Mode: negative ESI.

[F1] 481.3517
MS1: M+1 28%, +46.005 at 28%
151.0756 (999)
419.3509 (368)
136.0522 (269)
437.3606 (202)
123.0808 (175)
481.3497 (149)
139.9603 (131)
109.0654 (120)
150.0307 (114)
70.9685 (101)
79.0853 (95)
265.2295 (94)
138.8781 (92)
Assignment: Ion C28H49O6-, likely [M-H]- of C28H50O6; structure open. Confidence 0.72. RT = 2.2 min Collision energy 35.
Peaks:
  481.3497 precursor
  437.3606 C27H49O4- (CO2 lost)
  419.3509 C27H47O3- (CH2O3 lost)
  151.0756 C9H11O2-
  123.0808 C8H11O-
  109.0654 C7H9O-

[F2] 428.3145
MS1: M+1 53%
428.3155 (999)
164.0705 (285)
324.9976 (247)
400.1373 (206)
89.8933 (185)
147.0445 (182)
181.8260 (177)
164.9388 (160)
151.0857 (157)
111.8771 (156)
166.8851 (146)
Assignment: Best ion formula, uncertain: C27H42NO3-. RT = 2.3 min Collision energy 35.

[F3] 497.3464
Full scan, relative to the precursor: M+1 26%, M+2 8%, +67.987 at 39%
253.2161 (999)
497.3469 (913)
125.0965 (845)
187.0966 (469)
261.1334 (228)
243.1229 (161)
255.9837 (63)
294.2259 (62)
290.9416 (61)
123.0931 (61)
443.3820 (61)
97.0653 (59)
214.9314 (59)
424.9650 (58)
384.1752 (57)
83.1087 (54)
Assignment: Best ion formula, uncertain: C28H49O7-. RT = 2.3 min Collision energy 35.
Peaks:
  497.3469 precursor
  261.1334 C12H21O6-
  253.2161 C16H29O2-
  243.1229 C12H19O5-
  187.0966 C9H15O4-
  125.0965 C8H13O-
  97.0653 C6H9O-

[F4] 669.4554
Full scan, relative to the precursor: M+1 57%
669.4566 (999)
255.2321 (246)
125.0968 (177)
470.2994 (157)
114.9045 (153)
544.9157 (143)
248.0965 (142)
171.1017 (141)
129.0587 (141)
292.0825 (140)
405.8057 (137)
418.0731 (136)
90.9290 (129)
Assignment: Composition C37H65O10-; not identified further. A better scan would help confirm this. RT = 2.3 min Collision energy 35.

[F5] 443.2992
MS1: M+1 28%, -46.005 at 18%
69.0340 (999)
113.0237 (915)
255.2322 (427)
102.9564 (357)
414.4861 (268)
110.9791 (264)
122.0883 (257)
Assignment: Best ion formula, uncertain: C24H43O7-. Confidence 0.63. RT = 2.3 min Collision energy 35.
Peaks:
  255.2322 C16H31O2- (C8H12O5 lost)
  113.0237 C5H5O3-
  69.0340 C4H5O-

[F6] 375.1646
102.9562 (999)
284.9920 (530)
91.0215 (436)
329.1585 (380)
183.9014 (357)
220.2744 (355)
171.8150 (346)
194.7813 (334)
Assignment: Best ion formula, uncertain: C17H27O9-. A better scan would help confirm this. Some main peaks are unassigned, so the spectrum may be mixed. The spectrum may be mixed. RT = 2.3 min Collision energy 35.

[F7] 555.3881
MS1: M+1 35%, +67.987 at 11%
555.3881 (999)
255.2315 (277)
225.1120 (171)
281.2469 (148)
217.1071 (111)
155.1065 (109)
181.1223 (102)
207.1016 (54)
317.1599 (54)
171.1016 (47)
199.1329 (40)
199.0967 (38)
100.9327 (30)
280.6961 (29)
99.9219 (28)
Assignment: Best ion formula, uncertain: C31H55O8-. RT = 2.3 min Collision energy 35.
Peaks:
  555.3881 precursor
  317.1599 C15H25O7-
  281.2469 C18H33O2-
  255.2315 C16H31O2-
  225.1120 C12H17O4-
  217.1071 C10H17O5-
  207.1016 C12H15O3-
  199.1329 C11H19O3-
  199.0967 C10H15O4-
  181.1223 C11H17O2-
  171.1016 C9H15O3-
  155.1065 C9H15O2-

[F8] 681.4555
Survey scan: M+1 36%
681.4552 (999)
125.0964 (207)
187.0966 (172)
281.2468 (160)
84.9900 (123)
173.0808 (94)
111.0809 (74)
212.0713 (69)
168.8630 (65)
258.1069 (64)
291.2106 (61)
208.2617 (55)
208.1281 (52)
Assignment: Best ion formula, uncertain: C38H65O10-. RT = 2.3 min Collision energy 35.
Peaks:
  681.4552 precursor
  291.2106 C22H27-
  281.2468 C18H33O2-
  187.0966 C9H15O4-
  173.0808 C8H13O4-
  125.0964 C8H13O-
  111.0809 C7H11O-

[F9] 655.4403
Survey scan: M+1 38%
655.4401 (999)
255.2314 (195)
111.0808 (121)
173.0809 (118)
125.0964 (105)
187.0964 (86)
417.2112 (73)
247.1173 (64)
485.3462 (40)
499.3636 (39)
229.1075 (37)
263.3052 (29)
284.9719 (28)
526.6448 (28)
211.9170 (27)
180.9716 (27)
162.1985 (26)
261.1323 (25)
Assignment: Best ion formula, uncertain: C36H63O10-. RT = 2.3 min Collision energy 35.
Peaks:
  655.4401 precursor
  499.3636 C28H51O7- (C8H12O3 lost)
  485.3462 C27H49O7- (C9H14O3 lost)
  417.2112 C20H33O9-
  261.1323 C12H21O6-
  255.2314 C16H31O2-
  247.1173 C11H19O6-
  229.1075 C11H17O5-
  187.0964 C9H15O4-
  173.0809 C8H13O4-
  125.0964 C8H13O-
  111.0808 C7H11O-

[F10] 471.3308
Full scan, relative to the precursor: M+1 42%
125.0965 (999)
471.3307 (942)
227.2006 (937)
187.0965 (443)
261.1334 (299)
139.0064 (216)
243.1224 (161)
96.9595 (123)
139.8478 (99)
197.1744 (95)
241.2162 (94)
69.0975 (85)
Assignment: Best ion formula, uncertain: C26H47O7-. RT = 2.3 min Collision energy 35.
Peaks:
  471.3307 precursor
  261.1334 C12H21O6-
  243.1224 C12H19O5-
  241.2162 C15H29O2-
  227.2006 C14H27O2-
  187.0965 C9H15O4-
  125.0965 C8H13O-

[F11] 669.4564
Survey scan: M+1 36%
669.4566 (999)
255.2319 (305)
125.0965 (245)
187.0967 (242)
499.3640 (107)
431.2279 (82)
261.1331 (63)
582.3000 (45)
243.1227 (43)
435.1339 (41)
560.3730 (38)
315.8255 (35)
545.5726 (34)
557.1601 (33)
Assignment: Best ion formula, uncertain: C37H65O10-. RT = 2.3 min Collision energy 35.
Peaks:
  669.4566 precursor
  499.3640 C28H51O7- (C9H14O3 lost)
  431.2279 C21H35O9-
  261.1331 C12H21O6-
  255.2319 C16H31O2-
  243.1227 C12H19O5-
  187.0967 C9H15O4-
  125.0965 C8H13O-

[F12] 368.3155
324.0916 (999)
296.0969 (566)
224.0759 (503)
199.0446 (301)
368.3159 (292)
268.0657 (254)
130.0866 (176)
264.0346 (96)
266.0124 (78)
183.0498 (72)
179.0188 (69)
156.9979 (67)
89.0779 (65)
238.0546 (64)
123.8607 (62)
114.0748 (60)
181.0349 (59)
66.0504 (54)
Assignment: Composition C22H42NO3-; not identified further. A better scan would help confirm this. Some main peaks are unassigned, so the spectrum may be mixed. The spectrum may be mixed. RT = 2.3 min Collision energy 35.

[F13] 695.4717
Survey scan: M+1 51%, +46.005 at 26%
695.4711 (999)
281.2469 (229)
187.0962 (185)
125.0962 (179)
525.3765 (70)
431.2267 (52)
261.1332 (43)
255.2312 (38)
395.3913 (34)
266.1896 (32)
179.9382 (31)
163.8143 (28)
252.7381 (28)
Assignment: Best ion formula, uncertain: C39H67O10-. RT = 2.3 min Collision energy 35.
Peaks:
  695.4711 precursor
  525.3765 C30H53O7- (C9H14O3 lost)
  431.2267 C21H35O9-
  395.3913 C26H51O2-
  281.2469 C18H33O2-
  261.1332 C12H21O6-
  255.2312 C16H31O2-
  187.0962 C9H15O4-
  125.0962 C8H13O-

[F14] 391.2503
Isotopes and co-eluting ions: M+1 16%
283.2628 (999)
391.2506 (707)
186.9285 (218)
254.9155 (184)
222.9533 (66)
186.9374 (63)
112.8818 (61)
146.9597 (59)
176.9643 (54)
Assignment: Ion C20H39O5S-, likely [M-H]- of C20H40O5S; structure open. Confidence 0.73. RT = 2.3 min Collision energy 35.
Peaks:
  391.2506 precursor
  283.2628 C18H35O2- (C2H4O3S lost)
Candidates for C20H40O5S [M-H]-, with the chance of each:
  2-octadecanoyloxyethanesulfonic acid, CCCCCCCCCCCCCCCCCC(=O)OCCS(=O)(=O)O (0.31)
  none of these (0.69)

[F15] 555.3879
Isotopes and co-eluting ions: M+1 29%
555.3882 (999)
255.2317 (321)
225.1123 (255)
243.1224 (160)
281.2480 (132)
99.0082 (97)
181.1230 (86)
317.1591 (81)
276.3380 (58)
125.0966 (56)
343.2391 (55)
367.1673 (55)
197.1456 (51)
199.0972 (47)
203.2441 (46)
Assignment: Best ion formula, uncertain: C31H55O8-. RT = 2.3 min Collision energy 35.
Peaks:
  555.3882 precursor
  317.1591 C15H25O7-
  281.2480 C18H33O2-
  255.2317 C16H31O2-
  243.1224 C12H19O5-
  225.1123 C12H17O4-
  199.0972 C10H15O4-
  181.1230 C11H17O2-
  125.0966 C8H13O-
  99.0082 C4H3O3-

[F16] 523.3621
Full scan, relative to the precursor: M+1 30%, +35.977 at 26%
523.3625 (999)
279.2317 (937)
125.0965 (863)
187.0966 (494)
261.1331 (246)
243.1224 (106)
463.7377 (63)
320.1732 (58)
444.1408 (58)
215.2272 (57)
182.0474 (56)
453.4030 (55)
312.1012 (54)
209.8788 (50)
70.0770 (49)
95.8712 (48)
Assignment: Best ion formula, uncertain: C30H51O7-. RT = 2.3 min Collision energy 35.
Peaks:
  523.3625 precursor
  279.2317 C18H31O2-
  261.1331 C12H21O6-
  243.1224 C12H19O5-
  187.0966 C9H15O4-
  125.0965 C8H13O-

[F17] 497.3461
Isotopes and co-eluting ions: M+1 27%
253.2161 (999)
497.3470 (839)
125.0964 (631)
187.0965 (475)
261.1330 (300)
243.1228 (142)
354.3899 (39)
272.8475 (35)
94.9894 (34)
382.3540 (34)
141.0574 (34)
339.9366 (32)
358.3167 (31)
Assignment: Best ion formula, uncertain: C28H49O7-. RT = 2.4 min Collision energy 35.
Peaks:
  497.3470 precursor
  261.1330 C12H21O6-
  253.2161 C16H29O2-
  243.1228 C12H19O5-
  187.0965 C9H15O4-
  125.0964 C8H13O-

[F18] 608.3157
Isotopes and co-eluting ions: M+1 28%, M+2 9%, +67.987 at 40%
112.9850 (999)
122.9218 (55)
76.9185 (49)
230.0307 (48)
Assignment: Best ion formula, uncertain: C26H52NNaO11P-. Another ion of the same compound would help confirm this. Confidence 0.88. RT = 2.4 min Collision energy 35.
Peaks:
  230.0307 C8H8NO7-
  112.9850 C2H2NaO4-

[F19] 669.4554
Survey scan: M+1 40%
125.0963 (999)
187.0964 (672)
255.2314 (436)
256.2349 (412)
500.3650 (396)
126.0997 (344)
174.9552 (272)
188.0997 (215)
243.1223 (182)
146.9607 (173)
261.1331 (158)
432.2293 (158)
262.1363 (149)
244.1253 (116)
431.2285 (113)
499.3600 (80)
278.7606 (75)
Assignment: Best ion formula, uncertain: C37H65O10-. RT = 2.4 min Collision energy 35.
Peaks:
  499.3600 C28H51O7- (C9H14O3 lost)
  431.2285 C21H35O9-
  261.1331 C12H21O6-
  255.2314 C16H31O2-
  243.1223 C12H19O5-
  187.0964 C9H15O4-
  125.0963 C8H13O-

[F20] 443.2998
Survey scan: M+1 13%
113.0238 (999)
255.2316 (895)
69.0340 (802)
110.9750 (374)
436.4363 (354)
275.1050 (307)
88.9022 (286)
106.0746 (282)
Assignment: Best ion formula, uncertain: C24H43O7-. RT = 2.4 min Collision energy 35.
Peaks:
  255.2316 C16H31O2- (C8H12O5 lost)
  113.0238 C5H5O3-
  69.0340 C4H5O-

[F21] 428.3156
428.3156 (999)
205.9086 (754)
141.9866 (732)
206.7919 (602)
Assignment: Composition C27H42NO3-; not identified further. A better scan would help confirm this. Some main peaks are unassigned, so the spectrum may be mixed. RT = 2.4 min Collision energy 35.

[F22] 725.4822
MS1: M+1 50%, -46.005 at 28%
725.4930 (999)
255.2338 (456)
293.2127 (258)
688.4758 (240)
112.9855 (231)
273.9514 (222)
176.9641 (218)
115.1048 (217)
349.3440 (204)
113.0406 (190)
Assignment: Best ion formula, uncertain: C38H68F3O9-. Another ion of the same compound would help confirm this. Confidence 0.71. RT = 2.4 min Collision energy 35.
Peaks:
  349.3440 C24H45O-
  255.2338 C16H31O2-
  176.9641 C2F3O6-
  112.9855 C2F3O2-

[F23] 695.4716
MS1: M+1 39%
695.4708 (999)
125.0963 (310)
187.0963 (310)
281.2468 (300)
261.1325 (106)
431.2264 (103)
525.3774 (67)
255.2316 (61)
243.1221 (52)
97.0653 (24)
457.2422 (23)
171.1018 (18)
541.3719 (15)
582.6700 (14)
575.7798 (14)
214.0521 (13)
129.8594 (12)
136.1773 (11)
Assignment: Best ion formula, uncertain: C39H67O10-. RT = 2.4 min Collision energy 35.
Peaks:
  695.4708 precursor
  541.3719 C30H53O8- (C9H14O2 lost)
  525.3774 C30H53O7- (C9H14O3 lost)
  457.2422 C23H37O9-
  431.2264 C21H35O9-
  281.2468 C18H33O2-
  261.1325 C12H21O6-
  255.2316 C16H31O2-
  243.1221 C12H19O5-
  187.0963 C9H15O4-
  171.1018 C9H15O3-
  125.0963 C8H13O-
  97.0653 C6H9O-

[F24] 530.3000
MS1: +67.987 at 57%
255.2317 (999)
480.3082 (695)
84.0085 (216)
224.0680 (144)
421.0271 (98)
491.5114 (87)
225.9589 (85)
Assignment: Likely the lipid LPC 16:0 (C24H50NO7P, [M+Cl]-). Confidence 0.82. RT = 2.4 min Collision energy 35.
Peaks:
  255.2317 C16H31O2-
  84.0085 C3H2NO2-

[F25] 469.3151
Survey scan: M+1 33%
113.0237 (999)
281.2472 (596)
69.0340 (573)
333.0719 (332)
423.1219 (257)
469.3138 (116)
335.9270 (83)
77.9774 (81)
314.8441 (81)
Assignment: Best ion formula, uncertain: C26H45O7-. RT = 2.4 min Collision energy 35.
Peaks:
  469.3138 precursor
  281.2472 C18H33O2- (C8H12O5 lost)
  113.0237 C5H5O3-
  69.0340 C4H5O-

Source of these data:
Organism: Homo sapiens
Acquired on: Obitrap ID-X Tribrid
Method: HILIC, negative ESI, metabolomics
Clinical group: deceased body donor
Time: 2-10 days (fresh, pre-placement)
Decomposition stage: Fresh
Material: tibial bone
Data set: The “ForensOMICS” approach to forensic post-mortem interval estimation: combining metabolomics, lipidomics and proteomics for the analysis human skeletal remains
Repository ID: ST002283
